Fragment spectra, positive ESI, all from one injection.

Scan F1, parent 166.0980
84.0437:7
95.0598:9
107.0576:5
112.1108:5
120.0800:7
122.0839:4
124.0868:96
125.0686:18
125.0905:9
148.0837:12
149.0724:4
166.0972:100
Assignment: C8H12N3O+; most likely C8H11N3O as [M+H]+. No structure assigned. A better scan would help confirm this. Estimated probability 0.84. RT = 9.0 min.
Peak assignments: 166.0972 C8H12N3O+ precursor; 124.0868 C6H10N3+; 95.0598 C5H7N2+; 84.0437 C4H6NO+
Structure candidates for C8H11N3O [M+H]+, most likely first: N-(2,5-dimethylpyrimidin-4-yl)acetamide, CC(=O)Nc1nc(C)ncc1C (in silico) (0.08); CC(=O)Nc1cnc(C)nc1C (in silico) (0.04); CC(=O)Nc1nc(C)cnc1C (in silico) (0.03); other (0.85)

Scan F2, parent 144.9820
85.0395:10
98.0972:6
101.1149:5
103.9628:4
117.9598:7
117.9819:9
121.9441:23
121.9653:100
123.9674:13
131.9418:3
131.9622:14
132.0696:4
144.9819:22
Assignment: Reads as inorganic or metal-containing ion. Estimated probability 0.80. RT = 9.0 min

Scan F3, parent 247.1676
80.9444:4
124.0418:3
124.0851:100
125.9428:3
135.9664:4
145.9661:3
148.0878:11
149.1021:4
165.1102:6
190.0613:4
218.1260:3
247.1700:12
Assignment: Best ion formula, uncertain: C12H19N6+. A better scan would help confirm this. Estimated probability 0.90. RT = 9.0 min.
Peak assignments: 148.0878 C8H10N3+; 124.0851 C6H10N3+

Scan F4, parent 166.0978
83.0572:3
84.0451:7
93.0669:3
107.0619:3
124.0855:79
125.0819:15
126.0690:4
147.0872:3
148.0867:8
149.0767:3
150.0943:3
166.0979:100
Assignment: C8H12N3O+; most likely C8H11N3O as [M+H]+. No structure assigned. Estimated probability 0.87. RT = 9.0 min.
Peak assignments: 166.0979 C8H12N3O+ precursor; 148.0867 C8H10N3+; 124.0855 C6H10N3+; 107.0619 C6H7N2+; 84.0451 C4H6NO+
Structure candidates for C8H11N3O [M+H]+, most likely first: N-(2,5-dimethylpyrimidin-4-yl)acetamide, CC(=O)Nc1nc(C)ncc1C (in silico) (0.09); CC(=O)Nc1cnc(C)nc1C (in silico) (0.04); CC(=O)Nc1nc(C)cnc1C (in silico) (0.04); other (0.83)

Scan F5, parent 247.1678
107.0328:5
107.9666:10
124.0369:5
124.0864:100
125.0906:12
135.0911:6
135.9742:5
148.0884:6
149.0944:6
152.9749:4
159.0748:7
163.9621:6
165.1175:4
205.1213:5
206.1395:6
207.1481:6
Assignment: Best ion formula, uncertain: C12H19N6+. A better scan would help confirm this. Estimated probability 0.90. RT = 9.0 min.
Peak assignments: 206.1395 C10H16N5+; 205.1213 C9H13N6+; 135.0911 C8H11N2+; 124.0864 C6H10N3+

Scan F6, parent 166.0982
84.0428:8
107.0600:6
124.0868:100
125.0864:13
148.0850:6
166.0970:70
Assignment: C8H12N3O+; most likely C8H11N3O as [M+H]+. No structure assigned. Estimated probability 0.87. RT = 9.0 min.
Peak assignments: 166.0970 C8H12N3O+ precursor; 124.0868 C6H10N3+; 107.0600 C6H7N2+; 84.0428 C4H6NO+
Structure candidates for C8H11N3O [M+H]+, most likely first: N-(2,5-dimethylpyrimidin-4-yl)acetamide, CC(=O)Nc1nc(C)ncc1C (in silico) (0.09); CC(=O)Nc1cnc(C)nc1C (in silico) (0.04); CC(=O)Nc1nc(C)cnc1C (in silico) (0.04); other (0.83)

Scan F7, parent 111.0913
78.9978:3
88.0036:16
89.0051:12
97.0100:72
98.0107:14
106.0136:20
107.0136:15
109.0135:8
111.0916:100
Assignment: Best ion formula, uncertain: C6H11N2+. A better scan would help confirm this. Some main peaks are unassigned, so the spectrum may be mixed. RT = 9.1 min

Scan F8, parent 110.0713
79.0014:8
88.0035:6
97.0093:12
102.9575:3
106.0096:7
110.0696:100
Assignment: C5H8N3+; most likely C5H7N3 as [M+H]+. No structure assigned. RT = 9.1 min

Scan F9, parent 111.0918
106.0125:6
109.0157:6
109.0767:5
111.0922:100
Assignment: Best ion formula, uncertain: C6H11N2+. A better scan would help confirm this. RT = 9.2 min

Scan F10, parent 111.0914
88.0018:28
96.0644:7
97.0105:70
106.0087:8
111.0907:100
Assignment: Best ion formula, uncertain: C6H11N2+. A better scan would help confirm this. RT = 9.2 min

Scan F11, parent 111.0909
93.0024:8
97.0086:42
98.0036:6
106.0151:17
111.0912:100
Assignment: Best ion formula, uncertain: C6H11N2+. A better scan would help confirm this. RT = 9.2 min

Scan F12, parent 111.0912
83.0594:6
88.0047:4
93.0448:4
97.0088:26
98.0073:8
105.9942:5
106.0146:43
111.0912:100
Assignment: Best ion formula, uncertain: C6H11N2+. A better scan would help confirm this. RT = 9.3 min

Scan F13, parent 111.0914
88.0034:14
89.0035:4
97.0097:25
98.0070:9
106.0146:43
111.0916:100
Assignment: Best ion formula, uncertain: C6H11N2+. A better scan would help confirm this. RT = 9.3 min

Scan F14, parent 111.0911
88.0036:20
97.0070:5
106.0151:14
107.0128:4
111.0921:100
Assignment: Best ion formula, uncertain: C6H11N2+. RT = 9.3 min

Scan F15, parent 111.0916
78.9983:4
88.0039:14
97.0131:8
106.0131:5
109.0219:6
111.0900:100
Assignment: Best ion formula, uncertain: C6H11N2+. RT = 9.3 min

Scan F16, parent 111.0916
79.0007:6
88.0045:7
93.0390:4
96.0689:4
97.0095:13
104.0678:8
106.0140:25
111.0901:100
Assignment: Best ion formula, uncertain: C6H11N2+. RT = 9.3 min

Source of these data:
Organism: Klebsiella pneumoniae
Mass spectrometer: maXis 4G
Study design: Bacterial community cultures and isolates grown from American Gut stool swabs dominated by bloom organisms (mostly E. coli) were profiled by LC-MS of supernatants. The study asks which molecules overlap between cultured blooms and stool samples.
Medium: tryptic soy broth
Extract: solid-phase extraction, methanol eluate
Material: culture supernatant
Title: AMG Bloom Attack
Tags: bacteria, cultures, bloom
